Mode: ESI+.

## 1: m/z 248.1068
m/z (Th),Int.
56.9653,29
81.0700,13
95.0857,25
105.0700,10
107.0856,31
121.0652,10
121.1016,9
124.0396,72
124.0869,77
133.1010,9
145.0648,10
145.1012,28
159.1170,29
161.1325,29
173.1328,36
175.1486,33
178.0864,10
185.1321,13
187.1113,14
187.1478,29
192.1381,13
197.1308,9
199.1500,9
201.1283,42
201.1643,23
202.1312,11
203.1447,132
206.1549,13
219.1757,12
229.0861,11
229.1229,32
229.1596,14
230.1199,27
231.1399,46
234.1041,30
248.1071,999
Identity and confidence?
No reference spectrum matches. No confident formula. Low-mass fragments fit 173.1328 C13H17+, 121.1016 C9H13+, 121.0652 C8H9O+, 107.0856 C8H11+, 95.0857 C7H11+, 81.0700 C6H9+. RT = 200 s

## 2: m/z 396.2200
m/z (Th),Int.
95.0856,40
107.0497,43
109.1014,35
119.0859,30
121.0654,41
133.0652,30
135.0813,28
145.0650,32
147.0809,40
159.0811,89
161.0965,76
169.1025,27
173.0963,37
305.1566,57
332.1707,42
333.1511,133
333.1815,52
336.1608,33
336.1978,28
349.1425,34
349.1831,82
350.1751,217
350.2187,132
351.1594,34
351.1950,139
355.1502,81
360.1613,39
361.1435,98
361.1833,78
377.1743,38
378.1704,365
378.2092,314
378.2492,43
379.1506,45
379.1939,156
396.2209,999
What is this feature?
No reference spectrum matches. No confident formula. Mass differences fit NH3 to 379.1939, H2O to 378.2092, H2O + NH3 to 361.1833, C3H9NO2 to 305.1566. Low-mass fragments fit 135.0813 C9H11O+, 121.0654 C8H9O+, 119.0859 C9H11+, 109.1014 C8H13+, 107.0497 C7H7O+, 95.0856 C7H11+. RT = 203 s

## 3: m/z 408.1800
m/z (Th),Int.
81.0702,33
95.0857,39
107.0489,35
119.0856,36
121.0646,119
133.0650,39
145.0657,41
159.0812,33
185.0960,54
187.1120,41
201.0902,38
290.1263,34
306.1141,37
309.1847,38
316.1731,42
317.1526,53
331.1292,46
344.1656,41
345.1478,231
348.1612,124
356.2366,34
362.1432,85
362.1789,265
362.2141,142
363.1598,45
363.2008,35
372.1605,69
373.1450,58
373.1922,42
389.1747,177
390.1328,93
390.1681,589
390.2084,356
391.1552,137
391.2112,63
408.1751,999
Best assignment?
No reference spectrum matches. No confident formula. Mass differences fit NH3 to 391.1552, H2O to 390.1681, 2 H2O to 372.1605. Low-mass fragments fit 119.0856 C9H11+, 95.0857 C7H11+, 81.0702 C6H9+. RT = 192 s

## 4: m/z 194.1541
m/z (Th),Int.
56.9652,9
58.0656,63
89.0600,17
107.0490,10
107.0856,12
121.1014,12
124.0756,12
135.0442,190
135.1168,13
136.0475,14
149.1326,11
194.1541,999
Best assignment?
C12H20NO+; most likely C12H19NO as [M+H]+. No structure assigned. RT = 194 s

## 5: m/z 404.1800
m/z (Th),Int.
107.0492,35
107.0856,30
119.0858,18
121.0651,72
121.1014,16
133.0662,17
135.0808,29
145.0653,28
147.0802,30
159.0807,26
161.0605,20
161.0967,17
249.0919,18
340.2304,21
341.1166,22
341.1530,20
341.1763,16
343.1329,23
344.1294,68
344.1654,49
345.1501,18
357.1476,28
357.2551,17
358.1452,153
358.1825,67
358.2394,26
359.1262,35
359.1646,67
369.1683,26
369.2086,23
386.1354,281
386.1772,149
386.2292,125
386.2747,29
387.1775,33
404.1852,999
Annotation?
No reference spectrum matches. No confident formula. Low-mass fragments fit 121.1014 C9H13+, 119.0858 C9H11+, 107.0856 C8H11+. RT = 193 s

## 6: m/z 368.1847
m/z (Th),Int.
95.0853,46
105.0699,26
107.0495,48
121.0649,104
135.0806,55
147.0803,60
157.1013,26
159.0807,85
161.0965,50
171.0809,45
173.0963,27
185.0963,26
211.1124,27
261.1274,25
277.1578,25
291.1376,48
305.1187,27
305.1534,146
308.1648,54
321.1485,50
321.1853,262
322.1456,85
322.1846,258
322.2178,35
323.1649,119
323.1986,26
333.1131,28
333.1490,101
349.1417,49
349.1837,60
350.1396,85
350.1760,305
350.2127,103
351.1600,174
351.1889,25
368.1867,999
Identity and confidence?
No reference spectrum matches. No confident formula. Mass differences fit NH3 to 351.1600, H2O to 350.1760, H2O + NH3 to 333.1490, CH3NO to 323.1649. Low-mass fragments fit 157.1013 C12H13+, 105.0699 C8H9+, 95.0853 C7H11+. RT = 198 s

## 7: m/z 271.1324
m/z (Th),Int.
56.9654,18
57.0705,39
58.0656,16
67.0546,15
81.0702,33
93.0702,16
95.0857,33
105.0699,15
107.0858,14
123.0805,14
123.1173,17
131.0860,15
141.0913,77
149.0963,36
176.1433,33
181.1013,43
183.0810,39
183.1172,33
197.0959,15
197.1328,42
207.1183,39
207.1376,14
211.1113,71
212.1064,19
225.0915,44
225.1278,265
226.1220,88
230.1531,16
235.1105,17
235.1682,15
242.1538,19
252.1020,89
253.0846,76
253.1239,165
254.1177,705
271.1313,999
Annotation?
Composition C17H19O3+; not identified further. RT = 192 s

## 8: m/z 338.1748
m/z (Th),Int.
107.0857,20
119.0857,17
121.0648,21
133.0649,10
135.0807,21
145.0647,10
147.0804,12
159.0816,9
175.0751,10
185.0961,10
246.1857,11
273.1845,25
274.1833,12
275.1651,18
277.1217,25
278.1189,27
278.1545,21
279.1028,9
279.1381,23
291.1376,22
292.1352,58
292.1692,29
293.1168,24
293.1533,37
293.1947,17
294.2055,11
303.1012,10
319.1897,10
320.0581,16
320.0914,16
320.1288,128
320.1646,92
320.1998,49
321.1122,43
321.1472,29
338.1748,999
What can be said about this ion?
Composition C19H25NNaO3+; not identified further. This ion alone may not settle the call. RT = 191 s

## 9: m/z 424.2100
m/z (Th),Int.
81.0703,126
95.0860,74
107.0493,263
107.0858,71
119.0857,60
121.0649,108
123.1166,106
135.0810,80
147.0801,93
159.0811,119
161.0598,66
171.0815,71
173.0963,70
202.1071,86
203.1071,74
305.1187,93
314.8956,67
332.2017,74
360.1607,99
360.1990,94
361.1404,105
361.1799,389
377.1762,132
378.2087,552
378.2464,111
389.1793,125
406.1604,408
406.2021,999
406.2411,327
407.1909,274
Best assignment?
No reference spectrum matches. No confident formula. Low-mass fragments fit 135.0810 C9H11O+, 123.1166 C9H15+, 119.0857 C9H11+, 107.0858 C8H11+, 95.0860 C7H11+, 81.0703 C6H9+. RT = 192 s

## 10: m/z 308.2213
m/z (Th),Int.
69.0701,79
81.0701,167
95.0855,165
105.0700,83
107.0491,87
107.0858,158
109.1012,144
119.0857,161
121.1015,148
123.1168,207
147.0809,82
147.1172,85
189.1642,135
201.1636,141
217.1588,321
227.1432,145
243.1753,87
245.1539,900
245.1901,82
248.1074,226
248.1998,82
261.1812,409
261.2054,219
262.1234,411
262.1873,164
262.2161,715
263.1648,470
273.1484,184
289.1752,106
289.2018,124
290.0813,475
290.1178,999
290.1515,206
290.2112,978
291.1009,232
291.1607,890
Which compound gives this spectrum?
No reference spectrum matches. No confident formula. Mass differences fit H2O to 290.2112, C2H7N to 263.1648, CH2O2 to 262.2161, C3H9NO2 to 217.1588. Low-mass fragments fit 147.1172 C11H15+, 123.1168 C9H15+, 121.1015 C9H13+, 119.0857 C9H11+, 109.1012 C8H13+, 107.0858 C8H11+, 105.0700 C8H9+, 95.0855 C7H11+, 81.0701 C6H9+, 69.0701 C5H9+. RT = 199 s

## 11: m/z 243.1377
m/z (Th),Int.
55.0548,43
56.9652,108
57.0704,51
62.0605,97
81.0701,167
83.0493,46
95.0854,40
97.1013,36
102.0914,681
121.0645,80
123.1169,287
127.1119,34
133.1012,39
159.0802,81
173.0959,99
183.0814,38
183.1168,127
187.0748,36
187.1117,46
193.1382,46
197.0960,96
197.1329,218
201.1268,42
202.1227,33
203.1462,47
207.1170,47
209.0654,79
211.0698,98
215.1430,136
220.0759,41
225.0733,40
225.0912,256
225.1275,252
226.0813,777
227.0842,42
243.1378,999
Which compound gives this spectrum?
Tentative composition C16H19O2+. RT = 204 s

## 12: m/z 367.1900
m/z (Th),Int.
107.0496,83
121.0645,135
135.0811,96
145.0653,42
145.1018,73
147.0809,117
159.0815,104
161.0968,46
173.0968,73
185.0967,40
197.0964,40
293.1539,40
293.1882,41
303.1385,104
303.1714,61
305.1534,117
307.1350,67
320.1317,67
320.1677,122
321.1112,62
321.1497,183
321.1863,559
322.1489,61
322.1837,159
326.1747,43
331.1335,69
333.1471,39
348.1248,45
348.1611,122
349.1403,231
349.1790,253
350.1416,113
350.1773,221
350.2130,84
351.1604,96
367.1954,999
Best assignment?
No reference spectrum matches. No confident formula. Mass differences fit H2O to 349.1790, CH2O2 to 321.1863, C2H6O to 321.1497. Low-mass fragments fit 145.1018 C11H13+, 135.0811 C9H11O+, 107.0496 C7H7O+. RT = 199 s

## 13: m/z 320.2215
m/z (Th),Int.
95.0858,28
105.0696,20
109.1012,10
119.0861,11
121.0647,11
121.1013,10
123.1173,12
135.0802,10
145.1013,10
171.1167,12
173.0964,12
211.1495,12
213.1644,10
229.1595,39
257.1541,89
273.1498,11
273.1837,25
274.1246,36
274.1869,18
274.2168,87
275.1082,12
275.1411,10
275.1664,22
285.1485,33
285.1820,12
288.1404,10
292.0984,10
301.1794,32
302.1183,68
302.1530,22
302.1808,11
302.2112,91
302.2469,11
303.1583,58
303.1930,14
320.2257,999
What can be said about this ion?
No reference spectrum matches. Tentative formulas, best first: C19H30NO3+ (score 0.88, explains 49%). The first would be C19H29NO3 as [M+H]+. If C19H30NO3+: fragment formulas: 302.2112 C19H28NO2+, 274.2168 C18H28NO+, 273.1837 C18H25O2+, 257.1541 C17H21O2+, 229.1595 C16H21O+, 213.1644 C16H21+, 211.1495 C16H19+, 173.0964 C12H13O+, 171.1167 C13H15+, 145.1013 C11H13+, 135.0802 C9H11O+, 123.1173 C9H15+, 121.1013 C9H13+, 121.0647 C8H9O+, 119.0861 C9H11+, 109.1012 C8H13+, 105.0696 C8H9+, 95.0858 C7H11+. Mass differences fit H2O to 302.2112, CH2O2 to 274.2168, C3H9NO2 to 229.1595. RT = 196 s

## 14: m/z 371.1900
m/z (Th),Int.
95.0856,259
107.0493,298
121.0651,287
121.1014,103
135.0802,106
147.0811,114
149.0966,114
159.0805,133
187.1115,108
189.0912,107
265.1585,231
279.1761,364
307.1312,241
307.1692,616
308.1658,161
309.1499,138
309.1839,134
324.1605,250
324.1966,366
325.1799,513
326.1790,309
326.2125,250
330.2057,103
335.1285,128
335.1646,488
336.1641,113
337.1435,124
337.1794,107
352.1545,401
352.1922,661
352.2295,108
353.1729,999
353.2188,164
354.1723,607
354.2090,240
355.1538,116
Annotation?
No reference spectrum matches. No confident formula. Low-mass fragments fit 149.0966 C10H13O+, 121.1014 C9H13+, 121.0651 C8H9O+, 95.0856 C7H11+. RT = 200 s

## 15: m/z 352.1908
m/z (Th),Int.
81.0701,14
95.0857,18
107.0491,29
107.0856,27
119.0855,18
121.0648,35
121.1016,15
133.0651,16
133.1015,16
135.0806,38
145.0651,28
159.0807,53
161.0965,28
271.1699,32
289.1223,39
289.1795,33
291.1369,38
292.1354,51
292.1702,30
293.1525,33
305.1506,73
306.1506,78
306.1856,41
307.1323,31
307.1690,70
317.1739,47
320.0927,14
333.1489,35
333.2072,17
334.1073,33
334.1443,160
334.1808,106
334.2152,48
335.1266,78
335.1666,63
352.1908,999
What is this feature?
Tentative composition C20H27NNaO3+. This ion alone may not settle the call. RT = 199 s

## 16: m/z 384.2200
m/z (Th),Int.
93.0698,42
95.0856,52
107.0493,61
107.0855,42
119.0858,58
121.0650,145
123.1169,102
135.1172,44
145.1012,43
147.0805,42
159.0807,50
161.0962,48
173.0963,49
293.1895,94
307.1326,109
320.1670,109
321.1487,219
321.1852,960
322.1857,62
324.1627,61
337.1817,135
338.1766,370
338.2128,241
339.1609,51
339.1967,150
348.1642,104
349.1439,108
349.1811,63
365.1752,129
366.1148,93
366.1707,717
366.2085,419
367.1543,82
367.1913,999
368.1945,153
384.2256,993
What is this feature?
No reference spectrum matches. No confident formula. Mass differences fit H2O to 366.2085. Low-mass fragments fit 123.1169 C9H15+, 119.0858 C9H11+, 95.0856 C7H11+. RT = 198 s

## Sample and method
Source given for the study: environmental samples
MS platform: Q Exactive
Preparation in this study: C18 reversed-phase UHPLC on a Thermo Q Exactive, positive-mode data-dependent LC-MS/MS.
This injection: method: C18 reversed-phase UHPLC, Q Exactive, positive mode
Study: EMP 500 Metabolomics
Tags: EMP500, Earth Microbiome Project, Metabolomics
